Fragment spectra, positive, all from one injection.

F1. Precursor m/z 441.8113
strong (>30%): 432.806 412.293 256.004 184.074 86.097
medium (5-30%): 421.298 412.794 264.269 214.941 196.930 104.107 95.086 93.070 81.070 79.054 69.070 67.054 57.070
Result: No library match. Formula: undetermined. Small ions: 104.107 C5H14NO+, 95.086 C7H11+, 93.070 C7H9+, 86.097 C5H12N+, 81.070 C6H9+, 79.054 C6H7+, 69.070 C5H9+, 67.054 C5H7+, 57.070 C4H9+. Often a marker: 104.107 (choline); isomers are possible. Eluted at 347 s.

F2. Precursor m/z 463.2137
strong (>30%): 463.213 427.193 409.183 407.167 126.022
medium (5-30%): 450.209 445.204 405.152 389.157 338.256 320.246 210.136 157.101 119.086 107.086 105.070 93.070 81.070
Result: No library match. Formula: undetermined. Precursor loses H2O to 445.204, 2 H2O to 427.193, 3 H2O to 409.183. Small ions: 157.101 C12H13+, 119.086 C9H11+, 107.086 C8H11+, 105.070 C8H9+, 93.070 C7H9+, 81.070 C6H9+. Eluted at 164 s.

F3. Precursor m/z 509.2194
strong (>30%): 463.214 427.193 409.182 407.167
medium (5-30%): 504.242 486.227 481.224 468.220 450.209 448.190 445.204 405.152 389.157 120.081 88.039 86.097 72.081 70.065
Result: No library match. Ranked ion formulas (unconfirmed): C17H37N2O15+ 0.16. Precursor loses CH2O2 to 463.214, CH2O2 + H2O to 445.204. Small ions: 120.081 C8H10N+, 88.039 C3H6NO2+, 86.097 C5H12N+, 72.081 C4H10N+, 70.065 C4H8N+. Eluted at 164 s.

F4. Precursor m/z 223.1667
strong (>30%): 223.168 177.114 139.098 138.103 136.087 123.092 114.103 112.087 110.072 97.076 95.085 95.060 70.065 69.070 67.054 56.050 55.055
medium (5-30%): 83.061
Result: Best ion formula, uncertain: C10H19N6+. Eluted at 325 s.
Assigned peaks: 55.055: C4H7+ loss of C6H12N6; 56.050: C3H6N+ loss of C7H13N5; 67.054: C5H7+ loss of C5H12N6; 69.070: C5H9+ loss of C5H10N6; 70.065: C4H8N+ loss of C6H11N5; 83.061: C4H7N2+ loss of C6H12N4; 95.060: C5H7N2+ loss of C5H12N4; 97.076: C5H9N2+ loss of C5H10N4; 110.072: C5H8N3+ loss of C5H11N3; 112.087: C5H10N3+ loss of C5H9N3; 114.103: C5H12N3+ loss of C5H7N3; 123.092: C7H11N2+ loss of C3H8N4; 136.087: C7H10N3+ loss of C3H9N3; 138.103: C7H12N3+ loss of C3H7N3; 139.098: C6H11N4+ loss of C4H8N2; 223.168: precursor

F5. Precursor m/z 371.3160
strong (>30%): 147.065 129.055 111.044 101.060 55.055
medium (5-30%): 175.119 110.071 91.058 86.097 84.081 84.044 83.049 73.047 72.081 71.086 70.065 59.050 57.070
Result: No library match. Formula: undetermined. Small ions: 147.065 C6H11O4+, 129.055 C6H9O3+, 111.044 C6H7O2+, 110.071 C5H8N3+, 101.060 C5H9O2+, 86.097 C5H12N+, 84.081 C5H10N+, 84.044 C4H6NO+, 83.049 C5H7O+, 72.081 C4H10N+, 71.086 C5H11+, 70.065 C4H8N+, 59.050 C3H7O+, 57.070 C4H9+, 55.055 C4H7+. Often a marker: 70.065 (proline immonium); isomers are possible. Eluted at 25 s.

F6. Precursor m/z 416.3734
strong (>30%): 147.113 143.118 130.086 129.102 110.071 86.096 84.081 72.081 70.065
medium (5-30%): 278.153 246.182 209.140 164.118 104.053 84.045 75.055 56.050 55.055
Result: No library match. Formula: undetermined. Small ions: 164.118 C9H14N3+, 147.113 C6H15N2O2+, 143.118 C7H15N2O+, 130.086 C6H12NO2+, 129.102 C6H13N2O+, 110.071 C5H8N3+, 86.096 C5H12N+, 84.081 C5H10N+, 84.045 C4H6NO+, 75.055 C2H7N2O+, 72.081 C4H10N+, 70.065 C4H8N+, 56.050 C3H6N+, 55.055 C4H7+. Often a marker: 110.071 (histidine immonium), 86.096 (leucine or isoleucine immonium), 84.081 (lysine or pipecolate immonium); isomers are possible. Eluted at 78 s.

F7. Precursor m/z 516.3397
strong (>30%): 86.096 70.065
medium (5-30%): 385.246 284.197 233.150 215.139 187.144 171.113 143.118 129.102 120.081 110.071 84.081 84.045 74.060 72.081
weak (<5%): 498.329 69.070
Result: Likely formula C24H45N5O7 ([M+H]+, ion C24H46N5O7+). Eluted at 146 s.
Assigned peaks: 69.070: C5H9+; 70.065: C4H8N+; 72.081: C4H10N+; 74.060: C3H8NO+; 84.045: C4H6NO+; 84.081: C5H10N+; 86.096: C5H12N+; 110.071: C5H8N3+; 120.081: C8H10N+; 129.102: C6H13N2O+; 143.118: C7H15N2O+; 171.113: C8H15N2O2+; 187.144: C9H19N2O2+; 215.139: C10H19N2O3+; 233.150: C10H21N2O4+; 284.197: C14H26N3O3+; 385.246: C18H33N4O5+ loss of C6H13NO2; 498.329: C24H44N5O6+ loss of H2O

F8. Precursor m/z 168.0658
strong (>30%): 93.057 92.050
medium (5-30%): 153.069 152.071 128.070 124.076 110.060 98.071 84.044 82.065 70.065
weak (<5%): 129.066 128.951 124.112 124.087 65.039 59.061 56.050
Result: Likely formula C8H9NO3 ([M+H]+, ion C8H10NO3+). Eluted at 339 s.
Candidates for C8H9NO3 [M+H]+, with the chance of each: anilino methyl carbonate, COC(=O)ONc1ccccc1 (15%); 2-anilinooxyacetic acid, O=C(O)CONc1ccccc1 (5%); none of these (80%)
Assigned peaks: 56.050: C3H6N+ loss of C5H4O3; 65.039: C5H5+ loss of C3H5NO3; 70.065: C4H8N+ loss of C4H2O3; 82.065: C5H8N+ loss of C3H2O3; 84.044: C4H6NO+ loss of C4H4O2; 92.050: C6H6N+ loss of C2H4O3; 93.057: C6H7N+•; 110.060: C6H8NO+ loss of C2H2O2; 124.076: C7H10NO+ loss of CO2

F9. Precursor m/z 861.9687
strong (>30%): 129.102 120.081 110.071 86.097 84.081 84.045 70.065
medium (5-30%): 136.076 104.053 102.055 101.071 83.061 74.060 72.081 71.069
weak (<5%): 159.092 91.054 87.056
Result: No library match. Formula: undetermined. Small ions: 136.076 C8H10NO+, 129.102 C6H13N2O+, 120.081 C8H10N+, 110.071 C5H8N3+, 102.055 C4H8NO2+, 101.071 C4H9N2O+, 86.097 C5H12N+, 84.081 C5H10N+, 84.045 C4H6NO+, 83.061 C4H7N2+, 74.060 C3H8NO+, 72.081 C4H10N+, 70.065 C4H8N+. Often a marker: 120.081 (phenylalanine immonium), 110.071 (histidine immonium), 86.097 (leucine or isoleucine immonium); isomers are possible. Eluted at 361 s.

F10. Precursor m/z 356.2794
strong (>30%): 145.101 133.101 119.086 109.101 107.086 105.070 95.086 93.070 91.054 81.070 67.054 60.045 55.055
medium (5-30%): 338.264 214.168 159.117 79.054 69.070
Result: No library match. Ranked ion formulas (unconfirmed): C20H38NO4+ 0.80. Under C20H38NO4+: peaks explained: 159.117 C12H15+, 145.101 C11H13+, 133.101 C10H13+, 119.086 C9H11+, 109.101 C8H13+, 107.086 C8H11+, 105.070 C8H9+, 95.086 C7H11+, 93.070 C7H9+, 91.054 C7H7+, 81.070 C6H9+, 79.054 C6H7+, 69.070 C5H9+, 67.054 C5H7+, 55.055 C4H7+. Eluted at 170 s.

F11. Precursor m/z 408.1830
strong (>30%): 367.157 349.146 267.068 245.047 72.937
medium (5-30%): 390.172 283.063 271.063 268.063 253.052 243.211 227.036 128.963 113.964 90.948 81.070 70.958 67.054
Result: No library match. Formula: undetermined. Precursor loses H2O to 390.172. Small ions: 81.070 C6H9+, 67.054 C5H7+. Eluted at 172 s.

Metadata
Organism: Mus musculus
Acquired on: Q Exactive
Preparation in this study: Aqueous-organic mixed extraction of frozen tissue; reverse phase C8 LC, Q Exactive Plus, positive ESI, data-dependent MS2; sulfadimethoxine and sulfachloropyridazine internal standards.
Time: 12 days post infection
Material: large intestine tissue
Setting: 7.5 cm from anus
Treatment: Trypanosoma cruzi infection
Method: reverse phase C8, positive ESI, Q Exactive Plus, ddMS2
Health: Chagas disease
Dataset: Mice GIMap Large-Intestine Positive
